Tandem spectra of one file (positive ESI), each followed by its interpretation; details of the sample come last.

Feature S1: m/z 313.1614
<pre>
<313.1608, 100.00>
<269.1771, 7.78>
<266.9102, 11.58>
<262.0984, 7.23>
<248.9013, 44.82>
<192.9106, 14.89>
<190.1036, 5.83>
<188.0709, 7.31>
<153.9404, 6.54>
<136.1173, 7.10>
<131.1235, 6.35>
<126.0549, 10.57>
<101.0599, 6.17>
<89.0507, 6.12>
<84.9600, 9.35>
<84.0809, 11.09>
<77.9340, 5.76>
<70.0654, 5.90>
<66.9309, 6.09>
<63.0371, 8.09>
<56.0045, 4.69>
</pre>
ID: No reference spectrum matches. No formula scored well. By mass alone: 101.0599 C5H9O2+, 84.0809 C5H10N+, 70.0654 C4H8N+. Commonly read as 84.0809 (lysine or pipecolate immonium), though other structures fit. It comes off at 2.3 min.

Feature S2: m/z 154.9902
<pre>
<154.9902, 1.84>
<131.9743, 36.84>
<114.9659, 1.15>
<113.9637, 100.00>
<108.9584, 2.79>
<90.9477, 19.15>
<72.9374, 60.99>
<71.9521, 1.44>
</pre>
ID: Likely inorganic or metal-containing ion. It comes off at 2.2 min.

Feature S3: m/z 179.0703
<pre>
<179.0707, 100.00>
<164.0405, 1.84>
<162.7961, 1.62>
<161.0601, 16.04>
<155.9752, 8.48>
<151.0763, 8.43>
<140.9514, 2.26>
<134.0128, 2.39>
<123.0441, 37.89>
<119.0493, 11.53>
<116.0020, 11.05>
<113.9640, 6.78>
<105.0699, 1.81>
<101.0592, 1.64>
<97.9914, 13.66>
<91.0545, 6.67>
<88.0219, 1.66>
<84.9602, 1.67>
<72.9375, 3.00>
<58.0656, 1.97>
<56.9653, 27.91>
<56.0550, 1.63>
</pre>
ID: Assigned ions: 161.0601 C10H9O2+, 123.0441 C7H7O2+, 119.0493 C8H7O+. Ion C10H11O3+, likely [M+H]+ of C10H10O3; structure open. It comes off at 2.2 min.
Possible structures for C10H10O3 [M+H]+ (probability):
  5,6-dihydroxy-2-methyl-2,3-dihydroinden-1-one, CC1Cc2cc(O)c(O)cc2C1=O (0.09)
  Coniferyl aldehyde, COc1cc(C=CC=O)ccc1O (0.05)
  none of these (0.86)

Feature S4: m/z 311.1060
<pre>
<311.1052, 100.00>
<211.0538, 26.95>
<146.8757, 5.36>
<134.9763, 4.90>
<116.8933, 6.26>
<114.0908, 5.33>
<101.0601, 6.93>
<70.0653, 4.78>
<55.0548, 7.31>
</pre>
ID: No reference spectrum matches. Formula candidates: C14H19N2O4S+ (68% of fragment height). By mass alone: 101.0601 C5H9O2+, 70.0653 C4H8N+, 55.0548 C4H7+. Commonly read as 70.0653 (proline immonium), though other structures fit. It comes off at 2.1 min.

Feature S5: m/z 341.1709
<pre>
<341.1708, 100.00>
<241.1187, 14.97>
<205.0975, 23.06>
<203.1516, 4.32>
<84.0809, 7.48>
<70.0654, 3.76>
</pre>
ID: Ion formula probably C16H25N2O6+. This scan alone may not settle the call. It comes off at 2.2 min.
Possible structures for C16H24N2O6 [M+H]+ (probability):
  Miridesap, O=C(O)C1CCCN1C(=O)CCCCC(=O)N1CCCC1C(=O)O (0.10)
  none of these (0.90)

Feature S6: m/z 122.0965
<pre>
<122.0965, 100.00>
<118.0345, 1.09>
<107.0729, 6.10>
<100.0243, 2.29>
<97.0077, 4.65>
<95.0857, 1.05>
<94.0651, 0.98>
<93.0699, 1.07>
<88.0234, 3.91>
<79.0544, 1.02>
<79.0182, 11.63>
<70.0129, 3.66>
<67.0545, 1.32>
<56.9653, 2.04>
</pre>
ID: Main product ions: 93.0699 C7H9+, 67.0545 C5H7+. Ion C8H12N+, likely [M+H]+ of C8H11N; structure open. It comes off at 2.1 min.

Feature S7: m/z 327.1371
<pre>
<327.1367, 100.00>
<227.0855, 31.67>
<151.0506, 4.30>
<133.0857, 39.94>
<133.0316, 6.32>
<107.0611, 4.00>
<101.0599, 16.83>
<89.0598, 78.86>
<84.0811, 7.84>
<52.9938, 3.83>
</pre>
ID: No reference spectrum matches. Formula candidates: C15H23N2O4S+ (95% of fragment height). If right, neutral C15H22N2O4S, [M+H]+. If C15H23N2O4S+: fragments: 227.0855 C10H15N2O2S+, 133.0316 C5H9O2S+, 101.0599 C5H9O2+, 84.0811 C5H10N+. It comes off at 2.2 min.

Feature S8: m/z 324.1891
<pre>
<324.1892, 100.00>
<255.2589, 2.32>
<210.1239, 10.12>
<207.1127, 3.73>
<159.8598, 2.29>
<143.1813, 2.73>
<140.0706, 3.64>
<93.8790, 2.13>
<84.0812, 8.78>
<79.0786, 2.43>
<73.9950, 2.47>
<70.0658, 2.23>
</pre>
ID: Ion C14H27N3NaO4+, likely [M+Na]+ of C14H27N3O4; structure open. This scan alone may not settle the call. It comes off at 2.2 min.

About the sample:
Species: Rattus norvegicus
MS platform: Q Exactive
Study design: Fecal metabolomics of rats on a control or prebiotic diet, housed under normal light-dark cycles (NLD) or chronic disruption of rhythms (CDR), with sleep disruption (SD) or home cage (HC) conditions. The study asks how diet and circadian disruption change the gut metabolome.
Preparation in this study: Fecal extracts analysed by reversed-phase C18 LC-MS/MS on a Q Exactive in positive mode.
Material: feces
Treatment: prebiotic diet
Data set: ONR Primary - Rat - fecal
